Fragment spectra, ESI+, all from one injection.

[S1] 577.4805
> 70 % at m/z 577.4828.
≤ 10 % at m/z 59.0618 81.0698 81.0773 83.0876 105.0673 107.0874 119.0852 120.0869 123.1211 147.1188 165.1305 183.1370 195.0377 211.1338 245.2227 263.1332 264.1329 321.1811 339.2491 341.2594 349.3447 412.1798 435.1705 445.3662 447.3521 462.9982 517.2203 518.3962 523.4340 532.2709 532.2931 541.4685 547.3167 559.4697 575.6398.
Ion formula probably C36H65O5+. Elutes at 119 s.

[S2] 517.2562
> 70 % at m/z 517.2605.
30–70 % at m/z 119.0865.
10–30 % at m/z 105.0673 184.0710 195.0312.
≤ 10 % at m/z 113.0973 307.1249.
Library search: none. No confident formula. Small ions: 119.0865 C9H11+, 113.0973 C7H13O+. Elutes at 120 s.

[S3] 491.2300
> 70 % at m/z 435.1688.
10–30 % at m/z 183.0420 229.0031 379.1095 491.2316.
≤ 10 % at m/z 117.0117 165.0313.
Ion formula probably C23H41O7P2+. Class: Benzene and substituted derivatives. Elutes at 115 s.
Peak assignments: m/z 165.0313 C5H10O4P+; m/z 229.0031 C5H11O6P2+; m/z 379.1095 C15H25O7P2+ loss of C8H16; m/z 435.1688 C19H33O7P2+ loss of C4H8; m/z 491.2316 C23H41O7P2+ (precursor)

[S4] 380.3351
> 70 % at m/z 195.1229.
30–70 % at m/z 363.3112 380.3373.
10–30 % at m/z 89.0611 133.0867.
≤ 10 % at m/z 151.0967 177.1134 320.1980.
[M+NH4]+ of C20H42O5; probably 3,6,9,12-Tetraoxatetracosan-1-ol, CCCCCCCCCCCCOCCOCCOCCOCCO or a near isomer. Class: Organooxygen compounds. Elutes at 115 s.
Peak assignments: m/z 151.0967 C6H15O4+; m/z 195.1229 C8H19O5+ loss of C12H27N; m/z 363.3112 C20H43O5+ loss of NH3; m/z 380.3373 C20H46NO5+ (precursor)
Candidates for C20H42O5 [M+NH4]+, with the chance of each: 3,6,9,12-Tetraoxatetracosan-1-ol, CCCCCCCCCCCCOCCOCCOCCOCCO, p=0.79; 2-[2-[2-[2-(3-methylundecoxy)ethoxy]ethoxy]ethoxy]ethanol, CCCCCCCCC(C)CCOCCOCCOCCOCCO, p=0.04; none of these, p=0.17

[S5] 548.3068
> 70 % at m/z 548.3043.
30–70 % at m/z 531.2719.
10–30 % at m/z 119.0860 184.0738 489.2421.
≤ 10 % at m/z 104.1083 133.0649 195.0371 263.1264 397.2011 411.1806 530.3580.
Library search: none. No confident formula. Small ions: 119.0860 C9H11+, 104.1083 C5H14NO+. Elutes at 121 s.

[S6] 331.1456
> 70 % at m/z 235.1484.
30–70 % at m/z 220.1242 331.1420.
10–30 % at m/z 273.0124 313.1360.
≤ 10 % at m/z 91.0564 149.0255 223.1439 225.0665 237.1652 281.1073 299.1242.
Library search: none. Candidate ion formulas, none certain: C18H23N2O2S+, score 0.55. The first would be C18H22N2O2S as [M+H]+. If C18H23N2O2S+: main product ions: 313.1360 C18H21N2OS+, 299.1242 C17H19N2OS+, 237.1652 C18H21+, 235.1484 C18H19+, 225.0665 C13H9N2O2+, 223.1439 C12H19N2O2+. Neutral losses: H2O to 313.1360. Elutes at 117 s.

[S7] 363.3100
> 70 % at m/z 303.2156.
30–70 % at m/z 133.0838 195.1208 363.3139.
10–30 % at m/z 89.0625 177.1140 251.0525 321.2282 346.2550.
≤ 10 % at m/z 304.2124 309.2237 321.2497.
Ion formula probably C20H43O5+. This scan alone may not settle the call. Elutes at 114 s.

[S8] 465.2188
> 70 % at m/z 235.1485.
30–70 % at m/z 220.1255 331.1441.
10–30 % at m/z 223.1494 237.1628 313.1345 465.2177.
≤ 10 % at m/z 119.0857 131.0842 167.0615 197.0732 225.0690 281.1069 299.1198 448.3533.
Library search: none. Candidate ion formulas, none certain: C27H33N2O3S+, score 0.46. Small ions: 119.0857 C9H11+. Elutes at 118 s.

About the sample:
Organism: Homo sapiens
Time: 3 months
Clinical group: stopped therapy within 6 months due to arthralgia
Method: positive mode
Material: serum
Treatment: aromatase inhibitor therapy
Dataset: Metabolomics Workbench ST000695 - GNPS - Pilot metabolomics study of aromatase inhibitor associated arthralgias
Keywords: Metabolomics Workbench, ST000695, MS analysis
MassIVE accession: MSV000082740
